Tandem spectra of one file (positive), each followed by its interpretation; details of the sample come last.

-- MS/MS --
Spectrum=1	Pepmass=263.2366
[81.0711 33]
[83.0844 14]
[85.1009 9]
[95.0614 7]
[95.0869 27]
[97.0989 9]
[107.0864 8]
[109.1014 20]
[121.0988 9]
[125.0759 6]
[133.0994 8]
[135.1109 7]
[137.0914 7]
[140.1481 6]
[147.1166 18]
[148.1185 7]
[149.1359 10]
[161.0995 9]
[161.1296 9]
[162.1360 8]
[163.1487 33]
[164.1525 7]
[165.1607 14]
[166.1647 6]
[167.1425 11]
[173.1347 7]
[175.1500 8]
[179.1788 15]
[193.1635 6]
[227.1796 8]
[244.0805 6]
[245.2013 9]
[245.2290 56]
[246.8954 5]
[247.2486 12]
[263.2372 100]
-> Composition C18H31O+; not identified further. May be an in-source fragment. RT 590 s.

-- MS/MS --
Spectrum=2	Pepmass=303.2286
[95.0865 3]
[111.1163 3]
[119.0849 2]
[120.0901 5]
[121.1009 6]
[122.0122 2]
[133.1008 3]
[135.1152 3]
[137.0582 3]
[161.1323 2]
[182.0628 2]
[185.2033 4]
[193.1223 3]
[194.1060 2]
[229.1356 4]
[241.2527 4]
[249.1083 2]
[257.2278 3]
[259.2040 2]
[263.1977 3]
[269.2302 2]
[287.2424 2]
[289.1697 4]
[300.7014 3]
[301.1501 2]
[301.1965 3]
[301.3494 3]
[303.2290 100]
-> Ion formula probably C18H32NaO2+. This scan alone may not settle the call. RT 589 s.

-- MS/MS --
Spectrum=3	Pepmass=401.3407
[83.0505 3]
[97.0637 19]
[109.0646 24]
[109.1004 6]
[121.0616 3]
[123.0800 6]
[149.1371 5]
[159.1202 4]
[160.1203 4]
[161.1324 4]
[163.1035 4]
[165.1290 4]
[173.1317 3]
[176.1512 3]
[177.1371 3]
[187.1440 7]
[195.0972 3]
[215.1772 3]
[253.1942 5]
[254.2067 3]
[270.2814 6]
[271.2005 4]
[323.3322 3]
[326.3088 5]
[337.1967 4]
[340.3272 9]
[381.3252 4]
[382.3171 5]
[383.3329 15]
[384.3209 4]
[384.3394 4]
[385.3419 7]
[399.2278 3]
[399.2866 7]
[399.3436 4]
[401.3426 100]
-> Composition C27H45O2+; not identified further. RT 588 s.

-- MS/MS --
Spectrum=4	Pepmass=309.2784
[81.0706 16] (C6H9+)
[83.0833 16]
[91.0524 8]
[93.0705 18] (C7H9+)
[95.0857 17] (C7H11+)
[97.1002 15] (C7H13+)
[107.0836 14]
[109.0982 23]
[111.0805 22] (C7H11O+ (loss of C13H26O))
[111.1195 12]
[119.0857 12] (C9H11+ (loss of C11H26O2))
[121.1007 21] (C9H13+ (loss of C11H24O2))
[123.1170 8] (C9H15+ (loss of C11H22O2))
[125.0971 6]
[133.1017 25] (C10H13+ (loss of C10H24O2))
[137.0947 6]
[149.1318 17] (C11H17+ (loss of C9H20O2))
[151.1496 9]
[161.1362 20]
[163.1499 11]
[165.1626 8] (C12H21+ (loss of C8H16O2))
[171.1386 6]
[175.1463 21]
[179.1760 13]
[189.1645 8]
[197.0422 17]
[197.1434 10]
[199.1689 8] (C12H23O2+ (loss of C8H14))
[219.2114 8] (C16H27+ (loss of C4H10O2))
[245.2269 77] (C18H29+ (loss of C2H8O2))
[246.2197 7]
[247.2388 9]
[263.2352 100] (C18H31O+ (loss of C2H6O))
[264.2424 11]
[274.0899 10]
[309.2786 77] (precursor)
-> Composition C20H37O2+; not identified further. Class: Fatty Acyls. RT 590 s.

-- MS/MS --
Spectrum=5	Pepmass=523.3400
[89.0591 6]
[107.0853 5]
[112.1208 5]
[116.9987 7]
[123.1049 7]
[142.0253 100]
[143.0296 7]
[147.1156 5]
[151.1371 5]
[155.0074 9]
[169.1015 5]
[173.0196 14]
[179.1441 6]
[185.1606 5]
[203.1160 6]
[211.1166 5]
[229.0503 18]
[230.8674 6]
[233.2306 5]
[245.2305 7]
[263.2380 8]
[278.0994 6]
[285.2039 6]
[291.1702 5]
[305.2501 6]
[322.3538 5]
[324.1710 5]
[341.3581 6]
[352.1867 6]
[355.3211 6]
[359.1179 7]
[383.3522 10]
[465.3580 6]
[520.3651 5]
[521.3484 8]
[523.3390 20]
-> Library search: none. Formula: undetermined. Small ions: 169.1015 C13H13+, 147.1156 C11H15+, 107.0853 C8H11+, 89.0591 C4H9O2+. RT 586 s.

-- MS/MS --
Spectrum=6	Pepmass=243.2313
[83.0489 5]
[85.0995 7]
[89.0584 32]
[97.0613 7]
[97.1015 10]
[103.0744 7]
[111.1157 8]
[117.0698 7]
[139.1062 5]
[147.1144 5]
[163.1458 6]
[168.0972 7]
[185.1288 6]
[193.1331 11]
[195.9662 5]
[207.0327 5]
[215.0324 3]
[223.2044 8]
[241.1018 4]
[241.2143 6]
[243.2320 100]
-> Composition C15H31O2+; not identified further. RT 577 s.

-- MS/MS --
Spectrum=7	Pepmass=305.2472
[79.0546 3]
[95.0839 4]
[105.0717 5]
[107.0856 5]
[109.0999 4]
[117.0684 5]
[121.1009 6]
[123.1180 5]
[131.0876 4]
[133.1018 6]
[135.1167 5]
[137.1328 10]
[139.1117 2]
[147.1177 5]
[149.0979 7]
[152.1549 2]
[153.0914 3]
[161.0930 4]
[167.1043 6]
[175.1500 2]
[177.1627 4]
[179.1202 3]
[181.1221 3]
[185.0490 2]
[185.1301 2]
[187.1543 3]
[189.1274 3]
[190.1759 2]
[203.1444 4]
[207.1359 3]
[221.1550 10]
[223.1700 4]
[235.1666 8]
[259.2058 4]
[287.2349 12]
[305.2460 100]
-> Composition C20H33O2+; not identified further. RT 584 s.

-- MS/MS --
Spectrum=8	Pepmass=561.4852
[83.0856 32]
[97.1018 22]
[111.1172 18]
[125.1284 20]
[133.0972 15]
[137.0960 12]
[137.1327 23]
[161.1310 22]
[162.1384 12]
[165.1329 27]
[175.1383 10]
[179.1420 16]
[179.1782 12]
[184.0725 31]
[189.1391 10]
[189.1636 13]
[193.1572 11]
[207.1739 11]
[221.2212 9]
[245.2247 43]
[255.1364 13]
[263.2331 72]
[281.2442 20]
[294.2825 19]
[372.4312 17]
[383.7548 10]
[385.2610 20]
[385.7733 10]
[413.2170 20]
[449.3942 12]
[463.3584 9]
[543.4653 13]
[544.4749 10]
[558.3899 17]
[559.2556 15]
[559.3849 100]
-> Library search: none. Formula: undetermined. Small ions: 137.1327 C10H17+, 137.0960 C9H13O+, 111.1172 C8H15+, 97.1018 C7H13+, 83.0856 C6H11+. RT 591 s.

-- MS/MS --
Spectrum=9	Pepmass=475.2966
[91.0566 2]
[107.0610 2]
[107.0872 2]
[117.0200 2]
[133.0825 2]
[143.1045 2]
[147.1192 4]
[165.0858 3]
[175.0183 5]
[251.0457 81] (C12H12O4P+)
[252.0473 13]
[253.0504 3]
[267.3064 2]
[273.2469 4]
[295.2659 2]
[307.1085 74] (C16H20O4P+ (loss of C12H24))
[308.1123 11]
[314.1441 3]
[339.2245 3]
[363.1707 100] (C20H28O4P+ (loss of C8H16))
[364.1759 16]
[365.1789 4]
[381.1763 2]
[419.2341 100] (C24H36O4P+ (loss of C4H8))
[420.2360 22]
[421.2442 4]
[423.3595 3]
[424.3847 3]
[441.2760 2]
[441.3704 4]
[448.0782 3]
[459.3456 7]
[460.3906 2]
[472.3407 6]
[473.3521 2]
[475.2975 83] (precursor)
-> C28H44O4P+; most likely C28H43O4P as [M+H]+. No structure assigned. Class: Organic phosphoric acids and derivatives. RT 591 s.
Candidates for C28H43O4P [M+H]+, with the chance of each: 0.30 bis(2,4-ditert-butylphenyl) hydrogen phosphate, CC(C)(C)c1ccc(OP(=O)(O)Oc2ccc(C(C)(C)C)cc2C(C)(C)C)c(C(C)(C)C)c1; 0.07 bis(2,6-ditert-butylphenyl) hydrogen phosphate, CC(C)(C)c1cccc(C(C)(C)C)c1OP(=O)(O)Oc1c(C(C)(C)C)cccc1C(C)(C)C; 0.04 CC(C)(C)CC(C)(C)c1ccc(OP(=O)(O)Oc2ccc(C(C)(C)CC(C)(C)C)cc2)cc1; 0.03 bis(3,5-ditert-butylphenyl) hydrogen phosphate, CC(C)(C)c1cc(OP(=O)(O)Oc2cc(C(C)(C)C)cc(C(C)(C)C)c2)cc(C(C)(C)C)c1; 0.56 not listed

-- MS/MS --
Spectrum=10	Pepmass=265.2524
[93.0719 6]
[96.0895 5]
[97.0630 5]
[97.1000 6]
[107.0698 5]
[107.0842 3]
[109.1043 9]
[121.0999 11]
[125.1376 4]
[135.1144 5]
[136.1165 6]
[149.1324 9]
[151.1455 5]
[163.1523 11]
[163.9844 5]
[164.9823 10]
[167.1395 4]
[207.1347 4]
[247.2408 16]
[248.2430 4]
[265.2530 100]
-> Composition C18H33O+; not identified further. May be an in-source fragment. RT 582 s.

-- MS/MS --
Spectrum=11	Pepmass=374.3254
[75.0750 3]
[81.0689 8] (C6H9+)
[83.0884 5]
[95.0871 7]
[97.1015 11] (C7H13+)
[102.0922 8]
[109.0995 8]
[111.0801 5] (C7H11O+)
[112.0303 13]
[121.0302 9]
[121.0979 9]
[123.1187 4]
[125.1303 4]
[135.1169 10] (C10H15+)
[139.1113 6] (C9H15O+)
[149.1332 10]
[151.1546 5]
[153.1256 4]
[165.1633 6] (C12H21+)
[169.1580 4]
[191.1805 7]
[199.1712 4]
[223.0505 7]
[244.1503 9]
[247.2418 31] (C18H31+ (loss of C3H13NO4))
[265.2527 100] (C18H33O+ (loss of C3H11NO3))
[266.2547 19]
[283.2644 14]
[339.2231 21]
[339.2866 58]
[340.2921 28]
[357.2359 10]
[357.3008 35] (C21H41O4+ (loss of NH3))
[358.2869 6]
[368.3411 3]
[369.3372 3]
-> C21H44NO4+; most likely C21H40O4 as [M+NH4]+. No structure assigned. This scan alone may not settle the call. RT 582 s.

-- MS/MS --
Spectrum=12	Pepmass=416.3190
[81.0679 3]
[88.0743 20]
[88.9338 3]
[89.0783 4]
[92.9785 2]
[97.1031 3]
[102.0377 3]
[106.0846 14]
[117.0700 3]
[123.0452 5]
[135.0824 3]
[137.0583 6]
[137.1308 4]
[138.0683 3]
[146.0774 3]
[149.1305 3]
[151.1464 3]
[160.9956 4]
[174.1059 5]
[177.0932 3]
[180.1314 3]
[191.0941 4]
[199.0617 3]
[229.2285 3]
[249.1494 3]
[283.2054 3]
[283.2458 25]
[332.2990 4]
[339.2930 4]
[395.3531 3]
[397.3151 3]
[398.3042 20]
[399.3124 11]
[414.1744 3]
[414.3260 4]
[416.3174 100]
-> Ion formula probably C23H46NO3S+. RT 580 s.

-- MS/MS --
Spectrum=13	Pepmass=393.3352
[83.0753 2]
[84.0904 1]
[109.1003 2]
[120.0877 3]
[123.0437 99] (C7H7O2+)
[123.1182 2]
[124.0479 5]
[125.0576 1]
[137.0584 4]
[154.9393 1]
[169.1174 2]
[175.1114 2]
[195.0312 1]
[201.1753 2]
[205.1522 2]
[236.1734 2]
[255.2081 2]
[257.0662 1]
[299.0750 3]
[305.2456 2]
[319.2592 4]
[320.2655 2]
[321.7193 2]
[329.2452 4]
[345.9490 2]
[347.2586 25]
[348.2602 8]
[369.2039 2]
[373.2885 2]
[375.2620 4]
[375.3239 47] (C25H43O2+ (loss of H2O))
[376.2716 2]
[376.3266 10]
[388.4407 2]
[391.2498 3]
[393.3371 100] (precursor)
-> Composition C25H45O3+; not identified further. This scan alone may not settle the call. RT 579 s.

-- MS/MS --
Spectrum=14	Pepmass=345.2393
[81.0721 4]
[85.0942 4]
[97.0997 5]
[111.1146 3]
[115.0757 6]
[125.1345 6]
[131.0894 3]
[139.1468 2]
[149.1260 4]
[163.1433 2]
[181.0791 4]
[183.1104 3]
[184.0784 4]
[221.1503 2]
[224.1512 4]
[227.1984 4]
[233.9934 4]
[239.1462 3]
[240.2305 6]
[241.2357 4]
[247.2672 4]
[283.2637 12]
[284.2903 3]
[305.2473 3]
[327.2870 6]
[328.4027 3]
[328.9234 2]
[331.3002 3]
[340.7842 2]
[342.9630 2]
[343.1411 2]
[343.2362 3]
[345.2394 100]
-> Ion formula probably C20H34NaO3+. This scan alone may not settle the call. RT 579 s.

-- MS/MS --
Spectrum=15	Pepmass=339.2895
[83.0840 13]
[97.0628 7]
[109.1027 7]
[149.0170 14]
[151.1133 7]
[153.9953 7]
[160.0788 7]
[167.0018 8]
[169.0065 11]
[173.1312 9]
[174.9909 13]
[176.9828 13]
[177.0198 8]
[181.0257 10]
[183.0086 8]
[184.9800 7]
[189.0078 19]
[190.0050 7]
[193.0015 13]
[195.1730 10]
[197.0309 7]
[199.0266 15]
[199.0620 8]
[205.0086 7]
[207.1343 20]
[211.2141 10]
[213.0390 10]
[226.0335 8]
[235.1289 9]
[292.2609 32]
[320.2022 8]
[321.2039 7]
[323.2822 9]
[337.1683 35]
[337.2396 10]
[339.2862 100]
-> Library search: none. Formula: undetermined. RT 591 s.

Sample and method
Organism: Mus musculus
Instrument: maXis
This injection: health: autism spectrum disorder model
Project: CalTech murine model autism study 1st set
